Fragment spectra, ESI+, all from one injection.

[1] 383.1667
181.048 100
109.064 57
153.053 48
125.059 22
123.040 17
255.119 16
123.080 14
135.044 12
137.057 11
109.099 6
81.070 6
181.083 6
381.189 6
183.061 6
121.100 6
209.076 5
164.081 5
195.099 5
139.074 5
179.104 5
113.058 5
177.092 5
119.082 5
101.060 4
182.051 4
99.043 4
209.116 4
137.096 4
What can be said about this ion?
By mass alone: 153.053 C8H9O3+, 121.100 C9H13+. No confident formula. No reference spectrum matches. Eluted at 8.3 min.

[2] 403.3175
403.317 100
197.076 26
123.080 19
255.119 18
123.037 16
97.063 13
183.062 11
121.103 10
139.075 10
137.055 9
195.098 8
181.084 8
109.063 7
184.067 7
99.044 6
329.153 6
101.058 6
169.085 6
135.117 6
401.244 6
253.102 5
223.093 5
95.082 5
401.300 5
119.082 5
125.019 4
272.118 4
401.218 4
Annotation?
By mass alone: 139.075 C8H11O2+. No confident formula. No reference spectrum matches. Eluted at 8.6 min.

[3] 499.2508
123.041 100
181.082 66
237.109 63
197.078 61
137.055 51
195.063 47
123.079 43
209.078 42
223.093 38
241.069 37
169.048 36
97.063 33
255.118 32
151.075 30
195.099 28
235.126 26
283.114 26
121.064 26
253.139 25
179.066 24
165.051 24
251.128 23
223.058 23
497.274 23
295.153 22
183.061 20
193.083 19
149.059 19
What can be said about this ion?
Ranked ion formulas (unconfirmed): C23H40NaO10+, score 0.11. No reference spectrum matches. Eluted at 8.9 min.

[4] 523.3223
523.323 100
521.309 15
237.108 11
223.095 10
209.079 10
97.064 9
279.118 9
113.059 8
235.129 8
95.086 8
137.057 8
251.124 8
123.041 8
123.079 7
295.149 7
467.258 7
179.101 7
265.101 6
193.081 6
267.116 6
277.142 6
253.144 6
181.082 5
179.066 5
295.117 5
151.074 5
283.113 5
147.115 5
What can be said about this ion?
Losses from the precursor: C4H8 to 467.258. By mass alone: 147.115 C11H15+, 113.059 C6H9O2+, 97.064 C6H9O+. No confident formula. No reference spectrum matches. Eluted at 8.9 min.

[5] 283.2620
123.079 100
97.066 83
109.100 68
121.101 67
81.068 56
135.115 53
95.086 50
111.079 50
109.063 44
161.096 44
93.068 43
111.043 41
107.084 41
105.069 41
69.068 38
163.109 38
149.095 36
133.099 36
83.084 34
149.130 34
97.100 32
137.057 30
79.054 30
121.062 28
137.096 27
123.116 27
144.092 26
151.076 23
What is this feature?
Likely formula C18H34O2 ([M+H]+, ion C18H35O2+). Confidence 0.83. Eluted at 9.0 min.
Annotated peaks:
  135.115 = C10H15+
  133.099 = C10H13+
  123.116 = C9H15+
  121.101 = C9H13+
  111.079 = C7H11O+
  109.100 = C8H13+
  109.063 = C7H9O+
  107.084 = C8H11+
  105.069 = C8H9+
  97.100 = C7H13+
  95.086 = C7H11+
  83.084 = C6H11+
  81.068 = C6H9+
  79.054 = C6H7+
  69.068 = C5H9+

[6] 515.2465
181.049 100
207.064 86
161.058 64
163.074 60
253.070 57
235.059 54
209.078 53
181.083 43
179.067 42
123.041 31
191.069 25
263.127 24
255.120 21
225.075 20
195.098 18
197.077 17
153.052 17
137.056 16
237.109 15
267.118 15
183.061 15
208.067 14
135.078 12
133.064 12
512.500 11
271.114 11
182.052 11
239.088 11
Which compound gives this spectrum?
Tentative composition C21H35N6O9+. This spectrum alone may not be enough to confirm it. Confidence 0.61. Eluted at 9.1 min.
Annotated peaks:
  271.114 = C13H19O6+
  267.118 = C10H15N6O3+
  263.127 = C16H15N4+
  239.088 = C12H15O5+
  235.059 = C13H7N4O+
  225.075 = C12H9N4O+
  191.069 = C11H11O3+
  179.067 = C8H9N3O2+•
  163.074 = C10H11O2+
  161.058 = C10H9O2+
  153.052 = C6H7N3O2+•
  135.078 = C9H11O+
  133.064 = C9H9O+

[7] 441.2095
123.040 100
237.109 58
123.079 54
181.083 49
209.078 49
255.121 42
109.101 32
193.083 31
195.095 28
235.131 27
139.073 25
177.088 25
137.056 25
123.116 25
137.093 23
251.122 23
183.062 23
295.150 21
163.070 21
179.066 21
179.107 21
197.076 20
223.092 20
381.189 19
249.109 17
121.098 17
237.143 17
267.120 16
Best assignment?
Losses from the precursor: C6H10O4 to 295.150. By mass alone: 123.116 C9H15+. No confident formula. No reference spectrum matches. Eluted at 9.5 min.

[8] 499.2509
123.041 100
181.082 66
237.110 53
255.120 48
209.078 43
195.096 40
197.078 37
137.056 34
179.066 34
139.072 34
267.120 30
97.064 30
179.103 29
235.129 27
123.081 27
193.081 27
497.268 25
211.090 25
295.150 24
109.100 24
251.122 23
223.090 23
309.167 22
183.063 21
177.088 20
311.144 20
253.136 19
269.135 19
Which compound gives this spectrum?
Likely formula C23H40O10 ([M+Na]+, ion C23H40NaO10+). A better scan would help confirm this. Confidence 0.71. Eluted at 9.5 min.
Annotated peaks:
  311.144 = C14H24NaO6+
  309.167 = C17H25O5+
  269.135 = C14H21O5+
  267.120 = C14H19O5+
  251.122 = C12H20NaO4+
  235.129 = C12H20NaO3+
  193.081 = C9H14NaO3+
  183.063 = C9H11O4+
  179.103 = C9H16NaO2+
  179.066 = C8H12NaO3+
  139.072 = C6H12NaO2+
  109.100 = C8H13+
  97.064 = C6H9O+

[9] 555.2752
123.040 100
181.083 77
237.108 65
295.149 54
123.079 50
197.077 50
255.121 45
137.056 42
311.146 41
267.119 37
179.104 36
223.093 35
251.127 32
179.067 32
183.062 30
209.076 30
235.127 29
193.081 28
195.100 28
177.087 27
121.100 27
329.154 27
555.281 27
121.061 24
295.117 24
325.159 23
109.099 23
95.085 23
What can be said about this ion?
By mass alone: 121.100 C9H13+, 95.085 C7H11+. No confident formula. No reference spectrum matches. Eluted at 9.6 min.

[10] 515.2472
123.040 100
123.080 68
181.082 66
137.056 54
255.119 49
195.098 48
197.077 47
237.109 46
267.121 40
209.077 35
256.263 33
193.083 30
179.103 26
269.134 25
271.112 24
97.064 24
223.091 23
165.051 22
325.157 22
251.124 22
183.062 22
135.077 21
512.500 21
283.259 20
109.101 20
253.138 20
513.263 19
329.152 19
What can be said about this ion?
Tentative composition C23H40NaO11+. A better scan would help confirm this. Confidence 0.56. Eluted at 9.7 min.
Annotated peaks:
  329.152 = C14H26NaO7+
  271.112 = C11H20NaO6+
  269.134 = C12H22NaO5+
  267.121 = C14H19O5+
  253.138 = C12H22NaO4+
  251.124 = C12H20NaO4+
  193.083 = C9H14NaO3+
  183.062 = C7H12NaO4+
  179.103 = C9H16NaO2+
  165.051 = C7H10NaO3+
  135.077 = C7H12NaO+
  97.064 = C6H9O+

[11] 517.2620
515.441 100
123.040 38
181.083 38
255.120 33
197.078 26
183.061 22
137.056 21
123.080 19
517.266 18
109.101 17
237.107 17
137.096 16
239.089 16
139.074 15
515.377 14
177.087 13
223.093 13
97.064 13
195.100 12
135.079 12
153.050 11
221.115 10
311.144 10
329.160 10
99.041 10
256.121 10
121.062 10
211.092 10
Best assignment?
By mass alone: 109.101 C8H13+. No confident formula. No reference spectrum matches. Eluted at 9.8 min.

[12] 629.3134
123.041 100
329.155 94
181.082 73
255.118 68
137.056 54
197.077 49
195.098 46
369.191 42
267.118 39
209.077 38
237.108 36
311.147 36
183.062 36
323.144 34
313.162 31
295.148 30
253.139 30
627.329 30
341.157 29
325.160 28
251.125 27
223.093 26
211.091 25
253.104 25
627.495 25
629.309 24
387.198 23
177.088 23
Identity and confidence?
Ranked ion formulas (unconfirmed): C29H50NaO13+, score 0.10. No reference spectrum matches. Eluted at 9.8 min.

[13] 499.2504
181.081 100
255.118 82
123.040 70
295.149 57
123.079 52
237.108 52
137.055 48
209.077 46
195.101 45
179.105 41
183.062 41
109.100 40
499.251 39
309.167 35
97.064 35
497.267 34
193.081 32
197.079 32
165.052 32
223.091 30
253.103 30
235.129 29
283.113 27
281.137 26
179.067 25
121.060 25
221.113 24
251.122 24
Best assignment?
By mass alone: 109.100 C8H13+. Ranked ion formulas (unconfirmed): C23H40NaO10+, score 0.22. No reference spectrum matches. Eluted at 10.0 min.

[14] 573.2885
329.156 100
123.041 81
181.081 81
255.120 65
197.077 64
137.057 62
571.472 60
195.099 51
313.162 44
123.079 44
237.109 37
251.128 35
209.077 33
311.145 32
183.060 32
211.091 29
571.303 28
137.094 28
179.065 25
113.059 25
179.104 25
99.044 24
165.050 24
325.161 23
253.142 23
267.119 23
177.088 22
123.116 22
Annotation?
By mass alone: 123.116 C9H15+, 113.059 C6H9O2+, 99.044 C5H7O2+. No confident formula. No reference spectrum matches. Eluted at 10.0 min.

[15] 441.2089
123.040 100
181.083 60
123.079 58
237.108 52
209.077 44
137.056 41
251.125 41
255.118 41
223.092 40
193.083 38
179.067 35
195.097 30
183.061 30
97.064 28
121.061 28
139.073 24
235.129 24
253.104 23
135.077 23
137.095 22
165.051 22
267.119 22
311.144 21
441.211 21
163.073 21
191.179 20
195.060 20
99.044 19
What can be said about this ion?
Likely formula C20H34O9 ([M+Na]+, ion C20H34NaO9+). A better scan would help confirm this. Confidence 0.77. Eluted at 10.0 min.
Annotated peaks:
  441.211 = C20H34NaO9+ (precursor)
  311.144 = C14H24NaO6+
  253.104 = C13H17O5+
  251.125 = C14H19O4+
  235.129 = C12H20NaO3+
  195.060 = C8H12NaO4+
  183.061 = C7H12NaO4+
  179.067 = C8H12NaO3+
  165.051 = C7H10NaO3+
  139.073 = C8H11O2+
  137.095 = C9H13O+
  135.077 = C7H12NaO+
  121.061 = C6H10NaO+
  99.044 = C5H7O2+
  97.064 = C6H9O+

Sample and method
Organism listed for the study: Homo sapiens
Mass spectrometer: maXis
Study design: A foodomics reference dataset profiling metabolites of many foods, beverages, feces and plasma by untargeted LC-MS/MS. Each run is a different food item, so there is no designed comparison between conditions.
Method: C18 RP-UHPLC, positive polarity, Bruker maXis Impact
Extract: ethanol
Project: CIAO C18-LC-MS/MS Positive Polarity
